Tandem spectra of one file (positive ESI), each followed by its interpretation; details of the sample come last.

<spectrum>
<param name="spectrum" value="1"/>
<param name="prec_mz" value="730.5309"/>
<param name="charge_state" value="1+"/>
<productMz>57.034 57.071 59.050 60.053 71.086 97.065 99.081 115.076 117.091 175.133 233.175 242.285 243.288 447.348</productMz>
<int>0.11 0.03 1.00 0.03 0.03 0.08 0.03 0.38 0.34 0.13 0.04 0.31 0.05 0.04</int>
<annotation>"C3H5O+" "" "C3H7O+" "" "" "C6H9O+" "" "C6H11O2+" "C6H13O2+" "C9H19O3+" "C12H25O4+" "C16H36N+" "" ""</annotation>
</spectrum>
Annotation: Best ion formula, uncertain: C36H76NO13+. Estimated probability 0.67. Retention 5.2 min.

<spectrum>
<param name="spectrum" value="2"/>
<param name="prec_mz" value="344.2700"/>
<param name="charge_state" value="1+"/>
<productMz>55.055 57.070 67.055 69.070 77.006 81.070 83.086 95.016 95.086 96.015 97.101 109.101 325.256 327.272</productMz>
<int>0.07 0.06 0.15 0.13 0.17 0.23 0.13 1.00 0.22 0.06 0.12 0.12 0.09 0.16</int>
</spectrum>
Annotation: Low-mass fragments fit 109.101 C8H13+, 97.101 C7H13+, 95.086 C7H11+, 83.086 C6H11+, 81.070 C6H9+, 69.070 C5H9+, 67.055 C5H7+, 57.070 C4H9+, 55.055 C4H7+. No confident formula. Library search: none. Retention 5.2 min.

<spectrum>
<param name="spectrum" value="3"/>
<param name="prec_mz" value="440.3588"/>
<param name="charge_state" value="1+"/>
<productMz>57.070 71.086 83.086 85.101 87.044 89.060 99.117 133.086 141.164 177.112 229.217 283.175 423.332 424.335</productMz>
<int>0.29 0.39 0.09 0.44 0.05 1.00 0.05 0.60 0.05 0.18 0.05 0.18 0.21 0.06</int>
<annotation>"C4H9+" "C5H11+" "C6H11+" "C6H13+" "C4H7O2+" "C4H9O2+" "C7H15+" "C6H13O3+" "C10H21+" "C8H17O4+" "C14H29O2+" "C12H27O7+" "C22H47O7+ (NH3 lost)" ""</annotation>
</spectrum>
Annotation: [M+NH4]+ of C22H46O7; a weak lead is CCCCCCCCCCOCCOCCOCCOCCOCCOCCO or something close to it. Likely class: Organooxygen compounds. Estimated probability 0.64. Retention 5.2 min.
Chance of each structure for C22H46O7 [M+NH4]+: CCCCCCCCCCOCCOCCOCCOCCOCCOCCO, p=0.64; CC(C)CCCCCCCOCCOCCOCCOCCOCCOCCO, p=0.06; other, p=0.30

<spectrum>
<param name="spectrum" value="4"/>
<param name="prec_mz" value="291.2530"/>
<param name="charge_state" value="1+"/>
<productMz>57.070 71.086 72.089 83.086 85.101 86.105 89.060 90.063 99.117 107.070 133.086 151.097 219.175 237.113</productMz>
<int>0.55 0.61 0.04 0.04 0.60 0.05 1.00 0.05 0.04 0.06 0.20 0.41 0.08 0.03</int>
<annotation>"C4H9+" "C5H11+" "" "C6H11+" "C6H13+" "" "" "" "" "C4H11O3+" "" "C6H15O4+" "" ""</annotation>
</spectrum>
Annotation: [M+H]+ of C16H34O4; a weak lead is 2-[2-(2-decoxyethoxy)ethoxy]ethanol, CCCCCCCCCCOCCOCCOCCO or something close to it. Likely class: Organooxygen compounds. Estimated probability 0.53. Retention 5.2 min.
Chance of each structure for C16H34O4 [M+H]+: 2-[2-(2-decoxyethoxy)ethoxy]ethanol, CCCCCCCCCCOCCOCCOCCO, p=0.53; 2-[2-(2-decan-2-yloxyethoxy)ethoxy]ethanol, CCCCCCCCC(C)OCCOCCOCCO, p=0.04; other, p=0.43

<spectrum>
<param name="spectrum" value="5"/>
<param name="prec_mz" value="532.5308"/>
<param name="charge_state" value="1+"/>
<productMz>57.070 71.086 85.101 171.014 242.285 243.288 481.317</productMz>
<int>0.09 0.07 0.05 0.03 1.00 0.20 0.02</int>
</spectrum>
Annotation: Low-mass fragments fit 71.086 C5H11+, 57.070 C4H9+. No confident formula. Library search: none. Retention 5.2 min.

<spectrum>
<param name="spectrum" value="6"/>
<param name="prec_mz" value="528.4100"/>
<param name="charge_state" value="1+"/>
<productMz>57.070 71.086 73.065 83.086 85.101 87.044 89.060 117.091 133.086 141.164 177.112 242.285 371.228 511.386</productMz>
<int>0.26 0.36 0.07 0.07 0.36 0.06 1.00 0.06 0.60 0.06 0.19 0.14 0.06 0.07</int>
<annotation>"C4H9+" "C5H11+" "C4H9O+" "C6H11+" "C6H13+" "C4H7O2+" "C4H9O2+" "C6H13O2+" "C6H13O3+" "C10H21+" "C8H17O4+" "C16H36N+" "C16H35O9+" "C26H55O9+ (NH3 lost)"</annotation>
</spectrum>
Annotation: [M+NH4]+ of C26H54O9; probably CCCCCCCCCCOCCOCCOCCOCCOCCOCCOCCOCCO or a near isomer. Likely class: Organooxygen compounds. Estimated probability 0.70. Retention 5.2 min.
Chance of each structure for C26H54O9 [M+NH4]+: CCCCCCCCCCOCCOCCOCCOCCOCCOCCOCCOCCO, p=0.70; other, p=0.30

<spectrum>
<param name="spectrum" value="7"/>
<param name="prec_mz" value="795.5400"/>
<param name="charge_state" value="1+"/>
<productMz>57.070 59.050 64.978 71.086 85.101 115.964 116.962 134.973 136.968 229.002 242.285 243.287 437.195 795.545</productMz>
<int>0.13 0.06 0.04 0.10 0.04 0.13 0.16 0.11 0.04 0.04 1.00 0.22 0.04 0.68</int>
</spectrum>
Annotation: Best ion formula, uncertain: C39H80NaO14+. Another ion of the same compound would help confirm this. Some main peaks are unassigned, so the spectrum may be mixed. Retention 5.2 min.

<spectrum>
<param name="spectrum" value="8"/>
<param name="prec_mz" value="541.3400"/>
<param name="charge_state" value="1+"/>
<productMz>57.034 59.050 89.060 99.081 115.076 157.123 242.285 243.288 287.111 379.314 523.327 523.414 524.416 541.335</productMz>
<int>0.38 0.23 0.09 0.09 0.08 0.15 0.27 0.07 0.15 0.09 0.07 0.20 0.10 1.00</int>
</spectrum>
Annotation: Mass differences fit H2O to 523.327. Low-mass fragments fit 157.123 C9H17O2+, 89.060 C4H9O2+, 59.050 C3H7O+, 57.034 C3H5O+. No confident formula. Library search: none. Retention 5.2 min.

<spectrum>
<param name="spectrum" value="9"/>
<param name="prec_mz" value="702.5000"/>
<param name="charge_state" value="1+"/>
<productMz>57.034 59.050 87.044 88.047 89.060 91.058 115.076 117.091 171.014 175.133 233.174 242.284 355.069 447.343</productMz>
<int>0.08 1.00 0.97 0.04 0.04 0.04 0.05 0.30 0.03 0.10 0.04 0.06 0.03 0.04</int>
<annotation>"C3H5O+" "C3H7O+" "C4H7O2+" "" "" "" "C6H11O2+" "C6H13O2+" "" "C9H19O3+" "" "C16H36N+" "" ""</annotation>
</spectrum>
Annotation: Best ion formula, uncertain: C34H72NO13+. This spectrum alone may not be enough to confirm it. Estimated probability 0.63. Retention 5.2 min.

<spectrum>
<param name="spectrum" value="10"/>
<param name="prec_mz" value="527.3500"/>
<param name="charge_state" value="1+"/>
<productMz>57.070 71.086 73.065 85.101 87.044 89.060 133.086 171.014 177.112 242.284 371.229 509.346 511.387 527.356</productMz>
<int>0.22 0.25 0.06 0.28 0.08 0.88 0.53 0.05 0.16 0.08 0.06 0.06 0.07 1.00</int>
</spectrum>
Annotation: Low-mass fragments fit 89.060 C4H9O2+, 87.044 C4H7O2+, 85.101 C6H13+, 73.065 C4H9O+, 71.086 C5H11+, 57.070 C4H9+. No confident formula. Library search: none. Retention 5.2 min.

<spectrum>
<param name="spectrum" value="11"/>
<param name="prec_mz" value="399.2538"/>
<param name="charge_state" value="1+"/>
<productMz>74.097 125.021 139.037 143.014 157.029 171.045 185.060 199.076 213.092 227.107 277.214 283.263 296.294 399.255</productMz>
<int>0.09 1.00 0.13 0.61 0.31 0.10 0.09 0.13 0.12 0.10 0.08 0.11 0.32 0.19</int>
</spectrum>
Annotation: Low-mass fragments fit 74.097 C4H12N+. No confident formula. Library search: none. Retention 5.3 min.

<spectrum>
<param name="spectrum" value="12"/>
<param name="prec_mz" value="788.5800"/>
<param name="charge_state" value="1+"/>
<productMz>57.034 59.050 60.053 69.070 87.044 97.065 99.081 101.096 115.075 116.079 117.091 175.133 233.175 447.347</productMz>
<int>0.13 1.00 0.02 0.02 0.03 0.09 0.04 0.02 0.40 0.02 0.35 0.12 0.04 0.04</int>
<annotation>"C3H5O+" "C3H7O+" "" "" "" "C6H9O+" "" "" "C6H11O2+" "" "C6H13O2+" "C9H19O3+" "C12H25O4+" ""</annotation>
</spectrum>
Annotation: Best ion formula, uncertain: C39H82NO14+. Estimated probability 0.66. Retention 5.3 min.

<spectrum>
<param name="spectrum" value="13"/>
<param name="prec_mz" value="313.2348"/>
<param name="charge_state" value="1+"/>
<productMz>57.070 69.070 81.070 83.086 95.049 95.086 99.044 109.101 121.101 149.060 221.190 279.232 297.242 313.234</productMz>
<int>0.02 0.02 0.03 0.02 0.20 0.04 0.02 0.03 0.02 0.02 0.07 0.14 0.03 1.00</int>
<annotation>"C4H9+" "C5H9+" "C6H9+" "C6H11+" "C6H7O+" "C7H11+" "C5H7O2+" "C8H13+" "C9H13+" "" "C15H25O+ (CH9NaO3 lost)" "" "" "precursor"</annotation>
</spectrum>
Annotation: Likely formula C16H34O4 ([M+Na]+, ion C16H34NaO4+). Likely class: Organooxygen compounds. Another ion of the same compound would help confirm this. Estimated probability 0.86. Retention 5.3 min.

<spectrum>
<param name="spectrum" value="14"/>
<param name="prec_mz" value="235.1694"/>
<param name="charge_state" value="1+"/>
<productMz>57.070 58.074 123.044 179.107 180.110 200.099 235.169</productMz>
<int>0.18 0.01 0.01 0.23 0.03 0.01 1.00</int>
<annotation>"C4H9+ (*C(C)(C)C)" "" "C7H7O2+" "C11H15O2+ (*c1cc(C=O)cc(C(C)(C)C)c1O)" "" "" "precursor"</annotation>
</spectrum>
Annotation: Likely 3,5-Ditert-butyl-4-hydroxybenzaldehyde, CC(C)(C)c1cc(C=O)cc(C(C)(C)C)c1O (C15H22O2, [M+H]+). Estimated probability 0.71. Retention 5.3 min.
Chance of each structure for C15H22O2 [M+H]+: 3,5-Ditert-butyl-4-hydroxybenzaldehyde, CC(C)(C)c1cc(C=O)cc(C(C)(C)C)c1O, p=0.71; 3,5-Di-tert-butylsalicylaldehyde, CC(C)(C)c1cc(C=O)c(O)c(C(C)(C)C)c1, p=0.06; other, p=0.23

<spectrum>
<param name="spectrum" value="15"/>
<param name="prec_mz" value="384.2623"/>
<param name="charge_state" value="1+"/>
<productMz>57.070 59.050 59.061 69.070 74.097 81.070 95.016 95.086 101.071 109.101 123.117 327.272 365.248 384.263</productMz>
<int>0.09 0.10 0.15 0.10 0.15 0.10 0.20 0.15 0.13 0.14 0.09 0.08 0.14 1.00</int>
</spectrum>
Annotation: Low-mass fragments fit 123.117 C9H15+, 109.101 C8H13+, 101.071 C4H9N2O+, 95.086 C7H11+, 81.070 C6H9+, 74.097 C4H12N+, 69.070 C5H9+, 59.061 C2H7N2+, 59.050 C3H7O+, 57.070 C4H9+. No confident formula. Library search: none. Retention 5.3 min.

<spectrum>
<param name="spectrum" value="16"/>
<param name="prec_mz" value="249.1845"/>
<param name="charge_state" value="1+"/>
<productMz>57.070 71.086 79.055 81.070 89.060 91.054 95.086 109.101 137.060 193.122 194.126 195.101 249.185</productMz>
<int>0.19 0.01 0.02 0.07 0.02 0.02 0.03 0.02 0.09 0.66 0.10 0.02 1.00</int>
<annotation>"C4H9+ (*C(C)(C)C)" "" "" "C6H9+" "" "" "C7H11+" "" "C8H9O2+" "C12H17O2+ (*c1cc(C(C)=O)cc(C(C)(C)C)c1O)" "" "" "precursor"</annotation>
</spectrum>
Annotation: Likely 3',5'-Bis(tert-butyl)-4'-hydroxyacetophenone, CC(=O)c1cc(C(C)(C)C)c(O)c(C(C)(C)C)c1 (C16H24O2, [M+H]+). Estimated probability 0.73. Retention 5.3 min.
Chance of each structure for C16H24O2 [M+H]+: 3',5'-Bis(tert-butyl)-4'-hydroxyacetophenone, CC(=O)c1cc(C(C)(C)C)c(O)c(C(C)(C)C)c1, p=0.73; 1-(3,5-ditert-butyl-2-hydroxyphenyl)ethanone, CC(=O)c1cc(C(C)(C)C)cc(C(C)(C)C)c1O, p=0.03; 7-tert-butyl-2,2,8-trimethyl-3,4-dihydrochromen-6-ol, Cc1c2c(cc(O)c1C(C)(C)C)CCC(C)(C)O2, p=0.03; other, p=0.21

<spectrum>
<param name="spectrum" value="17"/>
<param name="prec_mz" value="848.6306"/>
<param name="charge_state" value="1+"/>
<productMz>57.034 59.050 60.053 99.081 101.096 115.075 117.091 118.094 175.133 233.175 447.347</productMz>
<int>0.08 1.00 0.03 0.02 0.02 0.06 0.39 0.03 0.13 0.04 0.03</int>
<annotation>"C3H5O+" "C3H7O+" "" "" "" "C6H11O2+" "C6H13O2+" "" "C9H19O3+" "C12H25O4+" ""</annotation>
</spectrum>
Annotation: Likely CC(O)COC(C)COC(C)COC(C)COC(C)COC(C)COC(C)COC(C)COC(C)COC(C)COC(C)COC(C)COC(C)COC(C)CO (C42H86O15, [M+NH4]+). Likely class: Organooxygen compounds. Estimated probability 0.78. Retention 5.3 min.
Chance of each structure for C42H86O15 [M+NH4]+: CC(O)COC(C)COC(C)COC(C)COC(C)COC(C)COC(C)COC(C)COC(C)COC(C)COC(C)COC(C)COC(C)COC(C)CO, p=0.78; other, p=0.22

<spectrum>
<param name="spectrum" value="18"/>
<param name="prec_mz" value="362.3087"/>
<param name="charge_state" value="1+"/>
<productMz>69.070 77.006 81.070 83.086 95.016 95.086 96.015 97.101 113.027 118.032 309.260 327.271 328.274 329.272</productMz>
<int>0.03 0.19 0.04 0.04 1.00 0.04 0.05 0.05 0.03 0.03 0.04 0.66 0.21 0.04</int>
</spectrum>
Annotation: Mass differences fit H2O + NH3 to 327.271. Low-mass fragments fit 97.101 C7H13+. No confident formula. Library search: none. Retention 5.3 min.

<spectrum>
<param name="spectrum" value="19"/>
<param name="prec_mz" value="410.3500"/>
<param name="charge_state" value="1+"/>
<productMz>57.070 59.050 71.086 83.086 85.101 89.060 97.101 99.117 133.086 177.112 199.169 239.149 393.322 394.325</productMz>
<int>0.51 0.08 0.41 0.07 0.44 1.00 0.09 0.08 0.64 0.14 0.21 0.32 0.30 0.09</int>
<annotation>"C4H9+" "C3H7O+" "C5H11+" "C6H11+" "C6H13+" "" "C7H13+" "C7H15+" "" "" "C12H23O2+" "C10H23O6+" "C21H45O6+ (NH3 lost)" ""</annotation>
</spectrum>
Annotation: [M+NH4]+ of C21H44O6; a weak lead is 2-[2-[2-[2-(2-undecoxyethoxy)ethoxy]ethoxy]ethoxy]ethanol, CCCCCCCCCCCOCCOCCOCCOCCOCCO or something close to it. Likely class: Organooxygen compounds. Estimated probability 0.55. Retention 5.3 min.
Chance of each structure for C21H44O6 [M+NH4]+: 2-[2-[2-[2-(2-undecoxyethoxy)ethoxy]ethoxy]ethoxy]ethanol, CCCCCCCCCCCOCCOCCOCCOCCOCCO, p=0.55; CC(C)CCCCCCCCOCCOCCOCCOCCOCCO, p=0.06; CCCCCCCC(C)CCOCCOCCOCCOCCOCCO, p=0.05; CCC(C)CCCCCCCOCCOCCOCCOCCOCCO, p=0.05; other, p=0.29

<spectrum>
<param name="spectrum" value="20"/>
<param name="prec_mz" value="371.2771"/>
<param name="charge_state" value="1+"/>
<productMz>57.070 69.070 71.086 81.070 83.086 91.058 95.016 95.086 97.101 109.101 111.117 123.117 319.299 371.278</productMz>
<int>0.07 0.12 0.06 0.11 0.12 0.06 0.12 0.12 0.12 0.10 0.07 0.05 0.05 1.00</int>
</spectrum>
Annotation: Low-mass fragments fit 123.117 C9H15+, 111.117 C8H15+, 109.101 C8H13+, 97.101 C7H13+, 95.086 C7H11+, 83.086 C6H11+, 81.070 C6H9+, 71.086 C5H11+, 69.070 C5H9+, 57.070 C4H9+. No confident formula. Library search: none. Retention 5.3 min.

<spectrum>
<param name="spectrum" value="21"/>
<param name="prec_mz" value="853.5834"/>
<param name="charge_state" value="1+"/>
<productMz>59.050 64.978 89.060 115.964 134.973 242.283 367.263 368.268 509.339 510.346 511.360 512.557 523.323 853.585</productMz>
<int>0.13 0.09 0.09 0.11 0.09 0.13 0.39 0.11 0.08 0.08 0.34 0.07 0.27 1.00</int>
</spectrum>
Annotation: Ion formula C42H86NaO15+; adduct and structure open. Another ion of the same compound would help confirm this. Retention 5.3 min.

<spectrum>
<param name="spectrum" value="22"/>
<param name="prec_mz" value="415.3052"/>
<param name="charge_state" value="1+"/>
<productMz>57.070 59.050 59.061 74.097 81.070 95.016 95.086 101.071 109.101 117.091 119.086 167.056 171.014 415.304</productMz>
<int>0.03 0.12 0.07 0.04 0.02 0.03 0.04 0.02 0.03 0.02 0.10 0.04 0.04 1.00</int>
<annotation>"C4H9+" "C3H7O+" "" "" "C6H9+" "" "C7H11+" "" "C8H13+" "C6H13O2+" "C9H11+" "C5H11O6+" "" "precursor"</annotation>
</spectrum>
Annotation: Likely formula C21H44O6 ([M+Na]+, ion C21H44NaO6+). Likely class: Organooxygen compounds. Another ion of the same compound would help confirm this. Estimated probability 0.89. Retention 5.3 min.

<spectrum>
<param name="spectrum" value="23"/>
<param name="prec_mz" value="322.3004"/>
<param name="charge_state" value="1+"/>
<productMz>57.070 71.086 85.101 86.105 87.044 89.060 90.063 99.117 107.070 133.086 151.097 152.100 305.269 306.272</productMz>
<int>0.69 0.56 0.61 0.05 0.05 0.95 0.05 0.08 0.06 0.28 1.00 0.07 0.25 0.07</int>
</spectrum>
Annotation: Low-mass fragments fit 107.070 C4H11O3+, 99.117 C7H15+, 89.060 C4H9O2+, 85.101 C6H13+, 71.086 C5H11+, 57.070 C4H9+. No confident formula. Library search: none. Retention 5.3 min.

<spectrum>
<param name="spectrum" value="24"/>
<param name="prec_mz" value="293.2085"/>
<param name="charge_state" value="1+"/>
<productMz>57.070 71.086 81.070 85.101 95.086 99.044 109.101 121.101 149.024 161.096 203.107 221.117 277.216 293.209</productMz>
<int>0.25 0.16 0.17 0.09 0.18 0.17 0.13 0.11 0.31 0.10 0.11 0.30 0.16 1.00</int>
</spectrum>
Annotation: Low-mass fragments fit 109.101 C8H13+, 95.086 C7H11+, 85.101 C6H13+, 81.070 C6H9+, 71.086 C5H11+, 57.070 C4H9+. No confident formula. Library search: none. Retention 5.3 min.

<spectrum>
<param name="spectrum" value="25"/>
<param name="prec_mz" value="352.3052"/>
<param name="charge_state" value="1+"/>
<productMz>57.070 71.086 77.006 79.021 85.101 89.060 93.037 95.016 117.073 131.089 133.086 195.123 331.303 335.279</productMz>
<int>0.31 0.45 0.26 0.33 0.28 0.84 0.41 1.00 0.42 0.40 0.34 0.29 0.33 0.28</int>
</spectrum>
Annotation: Best ion formula, uncertain: C18H42NO5+. This scan alone may not settle the call. Some main peaks are unassigned, so the spectrum may be mixed. Retention 5.3 min.

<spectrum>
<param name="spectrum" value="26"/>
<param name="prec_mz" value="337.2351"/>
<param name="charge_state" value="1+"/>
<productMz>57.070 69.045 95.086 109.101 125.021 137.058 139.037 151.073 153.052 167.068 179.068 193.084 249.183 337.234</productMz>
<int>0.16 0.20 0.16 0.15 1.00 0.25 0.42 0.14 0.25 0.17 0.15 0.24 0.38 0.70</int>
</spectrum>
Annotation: Low-mass fragments fit 109.101 C8H13+, 95.086 C7H11+, 69.045 C3H5N2+, 57.070 C4H9+. Formula candidates: C18H34NaO4+ (score 0.10, explains 95%). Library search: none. Retention 5.3 min.

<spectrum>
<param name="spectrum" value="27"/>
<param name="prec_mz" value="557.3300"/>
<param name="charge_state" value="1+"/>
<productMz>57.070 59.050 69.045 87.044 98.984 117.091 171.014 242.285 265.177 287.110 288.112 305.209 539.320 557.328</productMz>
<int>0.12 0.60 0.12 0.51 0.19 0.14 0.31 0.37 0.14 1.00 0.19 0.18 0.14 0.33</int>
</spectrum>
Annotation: Mass differences fit H2O to 539.320. Low-mass fragments fit 87.044 C4H7O2+, 69.045 C3H5N2+, 59.050 C3H7O+, 57.070 C4H9+. No confident formula. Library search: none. Retention 5.3 min.

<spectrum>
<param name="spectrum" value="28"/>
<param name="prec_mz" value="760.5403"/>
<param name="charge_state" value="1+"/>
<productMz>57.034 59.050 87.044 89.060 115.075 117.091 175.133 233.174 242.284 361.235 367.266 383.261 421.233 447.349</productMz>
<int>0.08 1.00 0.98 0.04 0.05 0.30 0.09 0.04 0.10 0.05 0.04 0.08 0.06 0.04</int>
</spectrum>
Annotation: Low-mass fragments fit 87.044 C4H7O2+, 59.050 C3H7O+, 57.034 C3H5O+. No confident formula. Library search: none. Retention 5.3 min.

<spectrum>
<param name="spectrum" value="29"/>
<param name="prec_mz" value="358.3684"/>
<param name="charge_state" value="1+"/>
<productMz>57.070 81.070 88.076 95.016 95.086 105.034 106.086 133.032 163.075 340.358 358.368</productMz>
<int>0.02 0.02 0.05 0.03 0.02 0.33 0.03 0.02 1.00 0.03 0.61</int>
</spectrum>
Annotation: Ion formula C22H48NO2+; adduct and structure open. Retention 5.3 min.

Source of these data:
MS platform: Q Exactive
Preparation in this study: Thermo Vanquish UHPLC coupled to Q Exactive, data-dependent acquisition, positive ionisation mode.
Method: Q Exactive, Vanquish, DDA, positive mode
Title: cyclic peptide 94NPD2 - positive mode
Accession: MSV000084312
